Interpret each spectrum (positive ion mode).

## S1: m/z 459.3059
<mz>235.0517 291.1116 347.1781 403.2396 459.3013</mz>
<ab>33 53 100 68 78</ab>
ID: Likely formula C28H43O3P ([M+H]+, ion C28H44O3P+). Class: Benzene and substituted derivatives. (p = 0.88). tR 7.4 min.
Structure candidates for C28H43O3P [M+H]+, most likely first: bis(2,4-ditert-butylphenyl) hydrogen phosphite, CC(C)(C)c1ccc(OP(O)Oc2ccc(C(C)(C)C)cc2C(C)(C)C)c(C(C)(C)C)c1 (0.49) | bis(3,5-ditert-butylphenyl) hydrogen phosphite, CC(C)(C)c1cc(OP(O)Oc2cc(C(C)(C)C)cc(C(C)(C)C)c2)cc(C(C)(C)C)c1 (0.03) | bis(3,4-ditert-butylphenyl) hydrogen phosphite, CC(C)(C)c1ccc(OP(O)Oc2ccc(C(C)(C)C)c(C(C)(C)C)c2)cc1C(C)(C)C (0.03) | none of these (0.45)

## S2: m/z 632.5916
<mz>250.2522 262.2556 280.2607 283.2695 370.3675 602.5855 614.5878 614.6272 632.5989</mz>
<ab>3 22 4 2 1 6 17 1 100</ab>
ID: Best ion formula, uncertain: C41H78NO3+. A better scan would help confirm this. tR 7.6 min.

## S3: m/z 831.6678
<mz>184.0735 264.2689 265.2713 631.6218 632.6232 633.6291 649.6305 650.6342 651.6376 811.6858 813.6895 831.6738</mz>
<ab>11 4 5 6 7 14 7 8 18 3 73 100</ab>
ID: Best ion formula, uncertain: C49H92NaO8+. This ion alone may not settle the call. tR 8.2 min.

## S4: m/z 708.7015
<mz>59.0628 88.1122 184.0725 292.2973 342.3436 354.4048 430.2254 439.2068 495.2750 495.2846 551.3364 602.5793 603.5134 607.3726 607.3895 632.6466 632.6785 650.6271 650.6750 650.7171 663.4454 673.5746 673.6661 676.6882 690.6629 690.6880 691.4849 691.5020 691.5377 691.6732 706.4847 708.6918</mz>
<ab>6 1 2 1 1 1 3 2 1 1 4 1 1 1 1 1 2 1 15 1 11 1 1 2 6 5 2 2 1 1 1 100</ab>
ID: Mass differences fit H2O to 690.6880. Low-mass fragments fit 88.1122 C5H14N+. No confident formula. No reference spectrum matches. tR 8.7 min.

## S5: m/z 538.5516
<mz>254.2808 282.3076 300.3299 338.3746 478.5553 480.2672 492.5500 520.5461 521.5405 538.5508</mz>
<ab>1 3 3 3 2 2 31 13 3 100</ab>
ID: Candidate ion formulas, none certain: C35H72NO2+ 0.62. Top candidate: [M+H]+ of C35H71NO2. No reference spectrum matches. tR 9.1 min.

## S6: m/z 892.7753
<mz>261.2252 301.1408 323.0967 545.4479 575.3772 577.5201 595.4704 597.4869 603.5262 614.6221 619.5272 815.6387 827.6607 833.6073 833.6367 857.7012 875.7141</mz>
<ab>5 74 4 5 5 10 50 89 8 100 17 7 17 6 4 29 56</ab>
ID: Best ion formula, uncertain: C55H104NO7+. What was isolated is the M+2 isotope of that ion. tR 9.6 min.

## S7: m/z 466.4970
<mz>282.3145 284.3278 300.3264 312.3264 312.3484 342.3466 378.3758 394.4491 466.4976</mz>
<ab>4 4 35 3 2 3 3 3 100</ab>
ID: Best ion formula, uncertain: C31H64NO+. The call may need more than this one scan. (p = 0.54). tR 9.9 min.

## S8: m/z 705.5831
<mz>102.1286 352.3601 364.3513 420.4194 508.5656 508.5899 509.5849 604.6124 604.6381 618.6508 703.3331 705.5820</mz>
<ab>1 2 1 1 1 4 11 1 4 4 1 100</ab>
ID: The ion is C42H82NaO4S+. This ion alone may not settle the call. tR 10.0 min.

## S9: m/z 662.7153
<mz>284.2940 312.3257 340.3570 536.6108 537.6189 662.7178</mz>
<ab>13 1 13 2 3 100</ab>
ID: Peaks explained: 340.3570 C22H46NO+, 284.2940 C18H38NO+. Best ion formula, uncertain: C45H92NO+. (p = 0.67). tR 10.4 min.
Structure candidates for C45H91NO [M+H]+, most likely first: CCCCCCCCCCCCCCCCCCCCCCCNC(=O)CCCCCCCCCCCCCCCCCCCCC (in silico) (0.17) | none of these (0.83)

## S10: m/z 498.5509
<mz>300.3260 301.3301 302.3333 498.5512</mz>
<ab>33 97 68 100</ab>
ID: Best ion formula, uncertain: C33H70NO+. What was isolated is the M+2 isotope of that ion. tR 10.4 min.

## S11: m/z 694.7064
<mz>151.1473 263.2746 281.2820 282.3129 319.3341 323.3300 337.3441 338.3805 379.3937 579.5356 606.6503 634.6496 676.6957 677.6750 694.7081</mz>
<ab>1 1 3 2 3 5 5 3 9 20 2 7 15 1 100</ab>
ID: Mass differences fit H2O to 676.6957. Best ion formula, uncertain: C45H92NO3+. (p = 0.78). tR 10.6 min.

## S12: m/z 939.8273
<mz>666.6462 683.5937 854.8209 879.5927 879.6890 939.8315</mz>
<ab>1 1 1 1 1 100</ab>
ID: Best ion formula, uncertain: C59H112NaO6+. This ion alone may not settle the call. tR 11.4 min.

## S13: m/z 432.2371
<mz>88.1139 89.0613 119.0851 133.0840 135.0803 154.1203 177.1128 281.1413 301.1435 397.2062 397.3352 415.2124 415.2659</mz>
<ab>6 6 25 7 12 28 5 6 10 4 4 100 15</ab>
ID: Mass differences fit NH3 to 415.2124. Best ion formula, uncertain: C24H34NO6+. The call may need more than this one scan. (p = 0.56). tR 11.4 min.

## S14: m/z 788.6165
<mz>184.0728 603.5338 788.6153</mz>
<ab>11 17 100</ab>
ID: Likely formula C44H86NO8P ([M+H]+, ion C44H87NO8P+). A better scan would help confirm this. (p = 0.73). tR 12.3 min.

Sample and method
Sample origin: Mus musculus
Material: dorsal root ganglia
Treatment: control diet
Strain: C57BL/6
Time: 24 weeks of age
Study: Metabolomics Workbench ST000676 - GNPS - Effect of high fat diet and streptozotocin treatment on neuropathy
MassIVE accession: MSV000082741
